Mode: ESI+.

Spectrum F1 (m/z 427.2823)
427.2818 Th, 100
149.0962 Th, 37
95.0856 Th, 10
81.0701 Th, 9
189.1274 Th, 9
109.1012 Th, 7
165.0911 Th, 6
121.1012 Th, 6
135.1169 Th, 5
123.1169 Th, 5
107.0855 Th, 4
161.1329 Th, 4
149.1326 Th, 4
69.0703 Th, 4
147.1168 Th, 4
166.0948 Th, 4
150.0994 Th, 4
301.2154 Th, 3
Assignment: Likely formula C25H40O4 ([M+Na]+, ion C25H40NaO4+). Confidence 0.78. RT = 5.2 min.
Assigned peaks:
- 427.2818 C25H40NaO4+ (precursor)
- 189.1274 C13H17O+
- 165.0911 C10H13O2+
- 161.1329 C12H17+
- 149.1326 C11H17+
- 149.0962 C10H13O+
- 147.1168 C11H15+
- 135.1169 C10H15+
- 123.1169 C9H15+
- 109.1012 C8H13+
- 107.0855 C8H11+
- 95.0856 C7H11+
- 81.0701 C6H9+
- 69.0703 C5H9+

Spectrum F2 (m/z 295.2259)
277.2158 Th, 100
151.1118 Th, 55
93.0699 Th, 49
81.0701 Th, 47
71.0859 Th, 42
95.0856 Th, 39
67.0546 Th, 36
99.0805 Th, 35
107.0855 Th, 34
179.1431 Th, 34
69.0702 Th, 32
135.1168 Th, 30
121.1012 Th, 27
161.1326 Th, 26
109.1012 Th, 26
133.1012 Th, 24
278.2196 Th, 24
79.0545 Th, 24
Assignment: Likely formula C18H30O3 ([M+H]+, ion C18H31O3+). Class: Fatty Acyls. Confidence 0.99. RT = 5.3 min.
Assigned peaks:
- 277.2158 C18H29O2+ (loss of H2O)
- 179.1431 C12H19O+
- 161.1326 C12H17+
- 151.1118 C10H15O+
- 135.1168 C10H15+
- 133.1012 C10H13+
- 109.1012 C8H13+
- 107.0855 C8H11+
- 99.0805 C6H11O+
- 95.0856 C7H11+
- 93.0699 C7H9+
- 81.0701 C6H9+
- 79.0545 C6H7+
- 71.0859 C5H11+
- 69.0702 C5H9+
- 67.0546 C5H7+

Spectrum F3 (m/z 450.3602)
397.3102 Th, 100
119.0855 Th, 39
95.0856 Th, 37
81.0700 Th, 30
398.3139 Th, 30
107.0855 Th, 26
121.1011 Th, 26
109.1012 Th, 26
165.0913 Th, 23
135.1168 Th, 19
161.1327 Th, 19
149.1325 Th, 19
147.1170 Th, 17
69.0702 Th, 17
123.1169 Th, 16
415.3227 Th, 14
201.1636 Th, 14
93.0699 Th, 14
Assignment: Best ion formula, uncertain: C27H48NO4+. Confidence 0.61. RT = 5.3 min.
Assigned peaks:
- 415.3227 C27H43O3+ (loss of H2O + NH3)
- 397.3102 C27H41O2+ (loss of 2 H2O + NH3)
- 201.1636 C15H21+
- 165.0913 C10H13O2+
- 161.1327 C12H17+
- 149.1325 C11H17+
- 147.1170 C11H15+
- 135.1168 C10H15+
- 123.1169 C9H15+
- 119.0855 C9H11+
- 109.1012 C8H13+
- 107.0855 C8H11+
- 95.0856 C7H11+
- 93.0699 C7H9+
- 81.0700 C6H9+
- 69.0702 C5H9+

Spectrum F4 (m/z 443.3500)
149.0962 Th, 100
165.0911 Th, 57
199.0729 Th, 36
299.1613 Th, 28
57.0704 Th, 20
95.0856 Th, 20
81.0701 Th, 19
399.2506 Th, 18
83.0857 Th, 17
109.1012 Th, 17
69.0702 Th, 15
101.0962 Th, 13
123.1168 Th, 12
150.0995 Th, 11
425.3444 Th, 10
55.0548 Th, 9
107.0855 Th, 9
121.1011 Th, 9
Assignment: Best ion formula, uncertain: C29H47O3+. Confidence 0.78. RT = 5.3 min.
Possible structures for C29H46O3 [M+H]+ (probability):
- CC(C)=CCCC(C)=CCCC(C)=CCCC(C)(O)CCc1c(C)c(O)c(C)c(C)c1O, p=0.11
- CC(=CCCC1(C)CCc2c(C)c(O)c(C)c(C)c2O1)CCC=C(C)CCCC(C)(C)O (in silico), p=0.03
- other, p=0.86
Assigned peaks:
- 165.0911 C10H13O2+
- 149.0962 C10H13O+
- 123.1168 C9H15+
- 109.1012 C8H13+
- 107.0855 C8H11+
- 101.0962 C6H13O+
- 95.0856 C7H11+
- 83.0857 C6H11+
- 81.0701 C6H9+
- 69.0702 C5H9+
- 57.0704 C4H9+
- 55.0548 C4H7+

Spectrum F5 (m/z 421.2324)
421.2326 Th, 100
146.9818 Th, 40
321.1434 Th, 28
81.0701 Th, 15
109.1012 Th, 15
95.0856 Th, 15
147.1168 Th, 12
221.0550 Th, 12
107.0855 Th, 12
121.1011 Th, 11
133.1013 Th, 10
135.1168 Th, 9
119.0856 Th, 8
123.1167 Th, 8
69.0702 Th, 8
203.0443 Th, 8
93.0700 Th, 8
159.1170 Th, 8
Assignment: Best structure, with high confidence: Tri(butoxyethyl)phosphate, CCCCOCCOP(=O)(OCCOCCCC)OCCOCCCC (C18H39O7P, [M+Na]+). A better scan would help confirm this. Confidence 0.93. RT = 5.3 min.
Possible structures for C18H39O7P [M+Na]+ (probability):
- Tri(butoxyethyl)phosphate, CCCCOCCOP(=O)(OCCOCCCC)OCCOCCCC, p=0.93
- other, p=0.07
Assigned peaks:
- 421.2326 C18H39NaO7P+ (precursor)
- 321.1434 C12H27NaO6P+
- 221.0550 C6H15NaO5P+
- 203.0443 C6H13NaO4P+
- 159.1170 C12H15+
- 147.1168 C11H15+
- 146.9818 C2H5NaO4P+
- 135.1168 C10H15+
- 133.1013 C10H13+
- 123.1167 C9H15+
- 119.0856 C9H11+
- 109.1012 C8H13+
- 107.0855 C8H11+
- 95.0856 C7H11+
- 93.0700 C7H9+
- 81.0701 C6H9+
- 69.0702 C5H9+

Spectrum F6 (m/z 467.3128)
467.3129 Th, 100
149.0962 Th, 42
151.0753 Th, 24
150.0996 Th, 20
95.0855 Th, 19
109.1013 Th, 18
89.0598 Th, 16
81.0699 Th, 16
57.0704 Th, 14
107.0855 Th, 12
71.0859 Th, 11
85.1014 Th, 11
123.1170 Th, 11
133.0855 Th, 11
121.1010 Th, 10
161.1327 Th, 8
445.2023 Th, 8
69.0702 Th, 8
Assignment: Best ion formula, uncertain: C28H44NaO4+. This ion alone may not settle the call. Confidence 0.59. RT = 5.3 min.
Assigned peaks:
- 467.3129 C28H44NaO4+ (precursor)
- 161.1327 C12H17+
- 151.0753 C9H11O2+
- 149.0962 C10H13O+
- 123.1170 C9H15+
- 109.1013 C8H13+
- 107.0855 C8H11+
- 95.0855 C7H11+
- 85.1014 C6H13+
- 81.0699 C6H9+
- 71.0859 C5H11+
- 69.0702 C5H9+
- 57.0704 C4H9+

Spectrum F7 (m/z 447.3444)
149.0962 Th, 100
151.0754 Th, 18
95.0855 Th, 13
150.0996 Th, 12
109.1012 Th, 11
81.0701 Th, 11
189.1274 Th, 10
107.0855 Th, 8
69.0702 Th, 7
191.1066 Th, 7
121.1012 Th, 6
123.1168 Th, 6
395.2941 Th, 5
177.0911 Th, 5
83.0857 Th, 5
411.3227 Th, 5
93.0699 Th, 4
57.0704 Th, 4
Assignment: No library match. Candidate ion formulas, none certain: C28H47O4+ (91% of fragment height); C23H47N2O6+ (96% of fragment height). Fragments with one fitting formula: 123.1168 C9H15+, 109.1012 C8H13+, 107.0855 C8H11+, 95.0855 C7H11+, 83.0857 C6H11+, 81.0701 C6H9+, 69.0702 C5H9+. RT = 5.3 min

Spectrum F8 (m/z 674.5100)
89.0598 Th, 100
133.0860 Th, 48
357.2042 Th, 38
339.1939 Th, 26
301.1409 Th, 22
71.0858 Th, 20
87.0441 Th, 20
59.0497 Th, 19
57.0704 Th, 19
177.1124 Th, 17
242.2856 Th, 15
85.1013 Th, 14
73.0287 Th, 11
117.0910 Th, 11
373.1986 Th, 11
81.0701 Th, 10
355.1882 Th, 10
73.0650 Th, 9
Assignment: Likely formula C33H68O12 ([M+NH4]+, ion C33H72NO12+). A better scan would help confirm this. Confidence 0.78. RT = 5.3 min.
Possible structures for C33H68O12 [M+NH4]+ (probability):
- CCCCCCCCCCCOCCOCCOCCOCCOCCOCCOCCOCCOCCOCCOCCO, p=0.46
- other, p=0.54
Assigned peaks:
- 357.2042 C22H29O4+
- 339.1939 C22H27O3+
- 242.2856 C16H36N+
- 177.1124 C8H17O4+
- 133.0860 C6H13O3+
- 117.0910 C6H13O2+
- 89.0598 C4H9O2+
- 87.0441 C4H7O2+
- 85.1013 C6H13+
- 81.0701 C6H9+
- 73.0650 C4H9O+
- 73.0287 C3H5O2+
- 71.0858 C5H11+
- 59.0497 C3H7O+
- 57.0704 C4H9+

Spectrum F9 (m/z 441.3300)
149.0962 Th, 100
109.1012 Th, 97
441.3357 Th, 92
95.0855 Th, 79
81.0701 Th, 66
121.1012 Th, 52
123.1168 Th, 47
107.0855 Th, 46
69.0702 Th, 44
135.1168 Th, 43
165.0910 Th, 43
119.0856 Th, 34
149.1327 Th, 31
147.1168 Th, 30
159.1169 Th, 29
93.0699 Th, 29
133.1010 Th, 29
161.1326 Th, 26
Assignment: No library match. Candidate ion formulas, none certain: C24H45N2O5+ (96% of fragment height). Fragments with one fitting formula: 161.1326 C12H17+, 159.1169 C12H15+, 149.1327 C11H17+, 147.1168 C11H15+, 135.1168 C10H15+, 133.1010 C10H13+, 123.1168 C9H15+, 119.0856 C9H11+, 109.1012 C8H13+, 107.0855 C8H11+, 95.0855 C7H11+, 93.0699 C7H9+, 81.0701 C6H9+, 69.0702 C5H9+. RT = 5.3 min

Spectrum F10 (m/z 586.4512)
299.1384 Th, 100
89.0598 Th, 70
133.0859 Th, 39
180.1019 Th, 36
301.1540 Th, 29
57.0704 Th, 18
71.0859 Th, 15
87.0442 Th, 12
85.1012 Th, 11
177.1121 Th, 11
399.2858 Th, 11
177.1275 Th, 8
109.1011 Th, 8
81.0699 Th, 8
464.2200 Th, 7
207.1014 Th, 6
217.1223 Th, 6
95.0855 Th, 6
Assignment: Best ion formula, uncertain: C29H64NO10+. Class: Organooxygen compounds. Confidence 0.78. RT = 5.4 min.
Assigned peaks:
- 217.1223 C14H17O2+
- 207.1014 C12H15O3+
- 180.1019 C10H14NO2+
- 177.1275 C12H17O+
- 177.1121 C8H17O4+
- 133.0859 C6H13O3+
- 109.1011 C8H13+
- 95.0855 C7H11+
- 89.0598 C4H9O2+
- 87.0442 C4H7O2+
- 85.1012 C6H13+
- 81.0699 C6H9+
- 71.0859 C5H11+
- 57.0704 C4H9+

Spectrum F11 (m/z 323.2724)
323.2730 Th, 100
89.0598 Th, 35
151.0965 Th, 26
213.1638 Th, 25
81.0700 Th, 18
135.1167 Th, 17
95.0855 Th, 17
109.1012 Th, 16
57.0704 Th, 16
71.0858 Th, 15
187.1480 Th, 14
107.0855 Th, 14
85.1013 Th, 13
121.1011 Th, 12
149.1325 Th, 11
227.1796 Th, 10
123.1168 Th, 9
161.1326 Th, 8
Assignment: Best ion formula, uncertain: C24H35+. This ion alone may not settle the call. Confidence 0.50. RT = 5.4 min.
Assigned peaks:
- 323.2730 C24H35+ (precursor)
- 227.1796 C17H23+ (loss of C7H12)
- 213.1638 C16H21+
- 187.1480 C14H19+
- 161.1326 C12H17+
- 149.1325 C11H17+
- 135.1167 C10H15+
- 123.1168 C9H15+
- 109.1012 C8H13+
- 107.0855 C8H11+
- 95.0855 C7H11+
- 85.1013 C6H13+
- 81.0700 C6H9+
- 71.0858 C5H11+
- 57.0704 C4H9+

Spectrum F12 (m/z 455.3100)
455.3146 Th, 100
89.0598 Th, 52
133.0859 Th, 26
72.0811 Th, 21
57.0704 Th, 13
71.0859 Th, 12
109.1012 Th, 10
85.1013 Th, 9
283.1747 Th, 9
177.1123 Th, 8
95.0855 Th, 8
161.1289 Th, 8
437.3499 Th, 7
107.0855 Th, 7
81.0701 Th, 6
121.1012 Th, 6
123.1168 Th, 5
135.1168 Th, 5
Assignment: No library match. Candidate ion formulas, none certain: C24H43N2O6+ (87% of fragment height). Fragments with one fitting formula: 135.1168 C10H15+, 123.1168 C9H15+, 109.1012 C8H13+, 107.0855 C8H11+, 95.0855 C7H11+, 89.0598 C4H9O2+, 85.1013 C6H13+, 81.0701 C6H9+, 72.0811 C4H10N+, 71.0859 C5H11+, 57.0704 C4H9+. RT = 5.4 min

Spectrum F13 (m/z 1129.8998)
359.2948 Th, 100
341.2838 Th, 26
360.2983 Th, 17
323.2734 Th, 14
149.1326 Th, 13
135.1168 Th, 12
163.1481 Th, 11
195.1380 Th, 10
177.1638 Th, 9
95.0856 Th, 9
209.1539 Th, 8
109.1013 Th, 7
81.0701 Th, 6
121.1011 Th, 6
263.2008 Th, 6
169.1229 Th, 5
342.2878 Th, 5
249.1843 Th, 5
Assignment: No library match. No formula scored well. Fragments with one fitting formula: 169.1229 C10H17O2+, 163.1481 C12H19+, 149.1326 C11H17+, 135.1168 C10H15+, 109.1013 C8H13+, 95.0856 C7H11+, 81.0701 C6H9+. RT = 5.4 min

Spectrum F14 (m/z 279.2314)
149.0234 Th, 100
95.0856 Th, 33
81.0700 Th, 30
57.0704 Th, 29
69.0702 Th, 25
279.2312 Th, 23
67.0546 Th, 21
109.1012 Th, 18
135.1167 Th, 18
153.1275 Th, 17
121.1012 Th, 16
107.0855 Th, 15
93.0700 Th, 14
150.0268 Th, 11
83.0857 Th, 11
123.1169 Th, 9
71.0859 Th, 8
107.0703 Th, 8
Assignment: Ion formula C18H31O2+; adduct and structure open. Class: Fatty Acyls. Confidence 1.00. RT = 5.4 min.
Assigned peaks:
- 279.2312 C18H31O2+ (precursor)
- 153.1275 C10H17O+
- 135.1167 C10H15+
- 123.1169 C9H15+
- 109.1012 C8H13+
- 107.0855 C8H11+
- 95.0856 C7H11+
- 93.0700 C7H9+
- 83.0857 C6H11+
- 81.0700 C6H9+
- 71.0859 C5H11+
- 69.0702 C5H9+
- 67.0546 C5H7+
- 57.0704 C4H9+

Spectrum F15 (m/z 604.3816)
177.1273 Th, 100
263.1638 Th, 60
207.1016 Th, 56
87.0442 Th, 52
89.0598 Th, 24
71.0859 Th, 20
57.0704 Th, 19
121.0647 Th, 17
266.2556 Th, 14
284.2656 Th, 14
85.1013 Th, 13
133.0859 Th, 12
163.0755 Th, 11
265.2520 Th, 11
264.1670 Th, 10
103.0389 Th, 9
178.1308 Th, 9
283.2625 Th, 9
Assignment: Likely Cc1cc(CCC(=O)OCCOCCOCCOC(=O)CCc2cc(C)c(O)c(C(C)(C)C)c2)cc(C(C)(C)C)c1O or a close isomer (C34H50O8, [M+NH4]+). Confidence 0.75. RT = 5.4 min.
Possible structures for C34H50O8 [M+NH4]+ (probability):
- Cc1cc(CCC(=O)OCCOCCOCCOC(=O)CCc2cc(C)c(O)c(C(C)(C)C)c2)cc(C(C)(C)C)c1O, p=0.25
- Cc1cc(O)c(C(C)(C)C)cc1CCC(=O)OCCOCCOCCOC(=O)CCc1cc(C(C)(C)C)c(O)cc1C, p=0.08
- CCCCc1cc(CCC(=O)OCCOCCOCCOC(=O)CCc2cc(C)c(O)c(CCCC)c2)cc(C)c1O, p=0.04
- Cc1cc(CCC(=O)OCCOCCOCCOC(=O)CCc2cc(C)c(O)c(CC(C)C)c2)cc(CC(C)C)c1O, p=0.04
- Cc1c(CCC(=O)OCCOCCOCCOC(=O)CCc2ccc(O)c(C(C)(C)C)c2C)ccc(O)c1C(C)(C)C, p=0.03
- other, p=0.56
Assigned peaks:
- 283.2625 C18H35O2+
- 265.2520 C18H33O+
- 263.1638 C16H23O3+
- 207.1016 C12H15O3+
- 177.1273 C12H17O+
- 163.0755 C10H11O2+
- 121.0647 C8H9O+
- 103.0389 C4H7O3+
- 87.0442 C4H7O2+
- 85.1013 C6H13+
- 71.0859 C5H11+
- 57.0704 C4H9+

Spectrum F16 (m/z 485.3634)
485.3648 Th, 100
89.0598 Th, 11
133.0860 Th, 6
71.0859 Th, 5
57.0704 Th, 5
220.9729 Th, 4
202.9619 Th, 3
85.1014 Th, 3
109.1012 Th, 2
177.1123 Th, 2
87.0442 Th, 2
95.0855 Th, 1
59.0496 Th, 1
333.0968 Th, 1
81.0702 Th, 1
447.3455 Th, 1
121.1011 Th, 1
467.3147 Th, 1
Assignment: Best ion formula, uncertain: C31H49O4+. A better scan would help confirm this. Confidence 0.79. RT = 5.4 min.
Assigned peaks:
- 485.3648 C31H49O4+ (precursor)
- 447.3455 C28H47O4+ (loss of C3H2)
- 109.1012 C8H13+
- 95.0855 C7H11+
- 87.0442 C4H7O2+
- 85.1014 C6H13+
- 81.0702 C6H9+
- 71.0859 C5H11+
- 59.0496 C3H7O+
- 57.0704 C4H9+

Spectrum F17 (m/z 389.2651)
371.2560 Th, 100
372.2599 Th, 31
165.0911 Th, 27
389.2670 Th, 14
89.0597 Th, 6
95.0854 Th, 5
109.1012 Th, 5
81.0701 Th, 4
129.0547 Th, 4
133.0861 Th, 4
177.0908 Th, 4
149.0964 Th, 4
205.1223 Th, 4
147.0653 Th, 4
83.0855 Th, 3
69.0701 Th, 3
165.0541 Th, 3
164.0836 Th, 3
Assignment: Likely formula C22H38O4 ([M+Na]+, ion C22H38NaO4+). A better scan would help confirm this. Confidence 0.77. RT = 5.4 min.
Possible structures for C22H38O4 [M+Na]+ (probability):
- C=CC(O)(CC=CC1C(O)CC(=O)C1CCCCCCCO)CCCC, p=0.16
- CCCCCC(O)C=CC1C(CCCCCCC(=O)O)=C(CC)CC1O, p=0.05
- 7-[2-(3-hydroxydec-1-enyl)-5-oxocyclopentyl]heptanoic acid, CCCCCCCC(O)C=CC1CCC(=O)C1CCCCCCC(=O)O, p=0.04
- CCCCC(C)(O)CC=CC1C(O)CC(=O)C1CCCCCCC(C)=O, p=0.03
- other, p=0.72
Assigned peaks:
- 389.2670 C22H38NaO4+ (precursor)
- 371.2560 C22H36NaO3+ (loss of H2O)
- 177.0908 C11H13O2+
- 165.0911 C10H13O2+
- 129.0547 C6H9O3+
- 109.1012 C8H13+
- 95.0854 C7H11+
- 81.0701 C6H9+

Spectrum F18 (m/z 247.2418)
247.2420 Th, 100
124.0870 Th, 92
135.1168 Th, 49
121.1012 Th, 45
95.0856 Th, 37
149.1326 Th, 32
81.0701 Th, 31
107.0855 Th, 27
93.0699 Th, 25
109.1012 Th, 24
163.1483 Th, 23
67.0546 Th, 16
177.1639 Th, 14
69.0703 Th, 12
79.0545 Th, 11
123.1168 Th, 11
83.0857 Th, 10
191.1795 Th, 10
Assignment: Ion formula C18H31+; adduct and structure open. Confidence 1.00. RT = 5.4 min.
Assigned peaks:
- 247.2420 C18H31+ (precursor)
- 191.1795 C14H23+ (loss of C4H8)
- 177.1639 C13H21+ (loss of C5H10)
- 163.1483 C12H19+ (loss of C6H12)
- 149.1326 C11H17+ (loss of C7H14)
- 135.1168 C10H15+
- 123.1168 C9H15+
- 109.1012 C8H13+
- 107.0855 C8H11+
- 95.0856 C7H11+
- 93.0699 C7H9+
- 83.0857 C6H11+
- 81.0701 C6H9+
- 79.0545 C6H7+
- 69.0703 C5H9+
- 67.0546 C5H7+

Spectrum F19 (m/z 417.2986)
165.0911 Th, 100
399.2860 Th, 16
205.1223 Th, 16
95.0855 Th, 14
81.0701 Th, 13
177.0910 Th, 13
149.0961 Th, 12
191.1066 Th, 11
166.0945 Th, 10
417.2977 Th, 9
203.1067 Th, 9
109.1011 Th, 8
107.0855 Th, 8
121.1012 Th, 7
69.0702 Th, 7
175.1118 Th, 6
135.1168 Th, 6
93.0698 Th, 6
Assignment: Likely formula C26H40O4 ([M+H]+, ion C26H41O4+). Class: Prenol lipids. Confidence 0.85. RT = 5.4 min.
Possible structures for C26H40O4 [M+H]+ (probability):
- CC(=CCCCCC(C)C(=O)O)CCCC1(C)CCc2c(C)c(O)c(C)c(C)c2O1, p=0.08
- CC(=CCCC(C)CCCC1(C)CCc2c(C)c(O)c(C)c(C)c2O1)CCC(=O)O (in silico), p=0.05
- other, p=0.87
Assigned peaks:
- 417.2977 C26H41O4+ (precursor)
- 205.1223 C13H17O2+
- 203.1067 C13H15O2+
- 191.1066 C12H15O2+
- 177.0910 C11H13O2+
- 175.1118 C12H15O+
- 165.0911 C10H13O2+
- 149.0961 C10H13O+
- 135.1168 C10H15+
- 109.1011 C8H13+
- 107.0855 C8H11+
- 95.0855 C7H11+
- 93.0698 C7H9+
- 81.0701 C6H9+
- 69.0702 C5H9+

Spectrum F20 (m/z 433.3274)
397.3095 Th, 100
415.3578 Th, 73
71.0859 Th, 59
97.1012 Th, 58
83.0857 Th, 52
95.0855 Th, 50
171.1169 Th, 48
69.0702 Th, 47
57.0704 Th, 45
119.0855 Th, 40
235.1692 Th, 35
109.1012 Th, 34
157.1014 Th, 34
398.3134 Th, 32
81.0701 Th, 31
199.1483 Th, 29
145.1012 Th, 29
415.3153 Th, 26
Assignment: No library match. No formula scored well. Losses from the precursor: H2O to 415.3153. Fragments with one fitting formula: 171.1169 C13H15+, 157.1014 C12H13+, 145.1012 C11H13+, 119.0855 C9H11+, 109.1012 C8H13+, 97.1012 C7H13+, 95.0855 C7H11+, 83.0857 C6H11+, 81.0701 C6H9+, 71.0859 C5H11+, 69.0702 C5H9+, 57.0704 C4H9+. RT = 5.4 min

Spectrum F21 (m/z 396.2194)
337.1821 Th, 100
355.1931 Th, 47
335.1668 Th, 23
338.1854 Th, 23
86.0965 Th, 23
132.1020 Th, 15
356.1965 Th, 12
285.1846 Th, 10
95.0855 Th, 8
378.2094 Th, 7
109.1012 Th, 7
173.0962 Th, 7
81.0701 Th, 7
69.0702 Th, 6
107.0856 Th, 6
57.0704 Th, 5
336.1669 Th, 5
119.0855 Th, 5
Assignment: Best ion formula, uncertain: C21H34NO4S+. A better scan would help confirm this. Confidence 0.77. RT = 5.4 min.
Assigned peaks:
- 378.2094 C21H32NO3S+ (loss of H2O)
- 355.1931 C19H31O4S+ (loss of C2H3N)
- 337.1821 C19H29O3S+ (loss of C2H5NO)
- 335.1668 C19H27O3S+ (loss of C2H7NO)
- 285.1846 C19H25O2+
- 173.0962 C12H13O+
- 132.1020 C6H14NO2+
- 119.0855 C9H11+
- 109.1012 C8H13+
- 107.0856 C8H11+
- 95.0855 C7H11+
- 86.0965 C5H12N+
- 81.0701 C6H9+
- 69.0702 C5H9+
- 57.0704 C4H9+

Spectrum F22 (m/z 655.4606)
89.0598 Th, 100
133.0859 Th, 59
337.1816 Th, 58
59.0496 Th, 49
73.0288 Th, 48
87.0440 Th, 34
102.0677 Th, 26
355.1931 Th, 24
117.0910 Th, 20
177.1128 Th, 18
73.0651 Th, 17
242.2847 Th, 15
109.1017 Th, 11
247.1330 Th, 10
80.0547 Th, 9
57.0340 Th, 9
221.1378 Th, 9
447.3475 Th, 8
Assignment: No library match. No formula scored well. Fragments with one fitting formula: 109.1017 C8H13+, 89.0598 C4H9O2+, 87.0440 C4H7O2+, 73.0288 C3H5O2+, 59.0496 C3H7O+, 57.0340 C3H5O+. RT = 5.4 min

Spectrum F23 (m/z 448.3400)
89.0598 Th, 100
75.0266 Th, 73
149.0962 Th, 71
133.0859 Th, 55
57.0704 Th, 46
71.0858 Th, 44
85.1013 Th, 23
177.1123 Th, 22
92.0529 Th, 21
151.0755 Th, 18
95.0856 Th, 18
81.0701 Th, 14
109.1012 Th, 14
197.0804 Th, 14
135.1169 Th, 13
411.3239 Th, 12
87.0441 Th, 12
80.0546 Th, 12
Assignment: Best ion formula, uncertain: C27H46NO4+. A better scan would help confirm this. Confidence 0.65. RT = 5.4 min.
Possible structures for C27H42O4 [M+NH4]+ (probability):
- 3beta-hydroxycholest-5-en-7-one-26-oate, CC(CCCC(C)C1CCC2C3C(=O)C=C4CC(O)CCC4(C)C3CCC12C)C(=O)O, p=0.11
- other, p=0.89
Assigned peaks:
- 197.0804 C10H13O4+
- 151.0755 C9H11O2+
- 149.0962 C10H13O+
- 135.1169 C10H15+
- 109.1012 C8H13+
- 95.0856 C7H11+
- 87.0441 C4H7O2+
- 85.1013 C6H13+
- 81.0701 C6H9+
- 71.0858 C5H11+
- 57.0704 C4H9+

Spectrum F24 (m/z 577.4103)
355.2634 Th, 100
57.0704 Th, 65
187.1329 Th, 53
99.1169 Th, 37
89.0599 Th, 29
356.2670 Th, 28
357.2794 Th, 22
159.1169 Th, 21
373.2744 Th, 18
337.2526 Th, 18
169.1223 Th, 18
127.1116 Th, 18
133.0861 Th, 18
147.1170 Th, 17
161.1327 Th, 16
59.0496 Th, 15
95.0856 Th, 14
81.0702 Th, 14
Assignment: Best ion formula, uncertain: C34H57O7+. Confidence 0.56. RT = 5.4 min.
Assigned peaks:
- 373.2744 C24H37O3+
- 357.2794 C24H37O2+
- 355.2634 C24H35O2+
- 187.1329 C10H19O3+
- 169.1223 C10H17O2+
- 161.1327 C12H17+
- 159.1169 C12H15+
- 147.1170 C11H15+
- 127.1116 C8H15O+
- 99.1169 C7H15+
- 95.0856 C7H11+
- 81.0702 C6H9+
- 59.0496 C3H7O+
- 57.0704 C4H9+

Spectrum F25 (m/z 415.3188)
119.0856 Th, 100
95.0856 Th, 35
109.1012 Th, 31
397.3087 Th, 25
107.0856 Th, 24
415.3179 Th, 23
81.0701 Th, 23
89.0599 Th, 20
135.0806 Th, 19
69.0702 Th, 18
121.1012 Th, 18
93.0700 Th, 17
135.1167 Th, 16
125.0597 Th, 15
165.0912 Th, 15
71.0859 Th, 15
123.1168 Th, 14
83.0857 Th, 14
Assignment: Best ion formula, uncertain: C27H43O3+. Confidence 0.77. RT = 5.4 min.
Assigned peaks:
- 415.3179 C27H43O3+ (precursor)
- 397.3087 C27H41O2+ (loss of H2O)
- 165.0912 C10H13O2+
- 135.1167 C10H15+
- 135.0806 C9H11O+
- 125.0597 C7H9O2+
- 123.1168 C9H15+
- 119.0856 C9H11+
- 109.1012 C8H13+
- 107.0856 C8H11+
- 95.0856 C7H11+
- 93.0700 C7H9+
- 83.0857 C6H11+
- 81.0701 C6H9+
- 71.0859 C5H11+
- 69.0702 C5H9+

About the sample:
Source: Rattus norvegicus
MS platform: Q Exactive
Study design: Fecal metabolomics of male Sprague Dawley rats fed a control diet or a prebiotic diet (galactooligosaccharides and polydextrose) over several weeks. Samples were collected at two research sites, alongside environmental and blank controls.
Material: feces
Study: ONR RatStudy
Keywords: Sleep Deprivation
Accession: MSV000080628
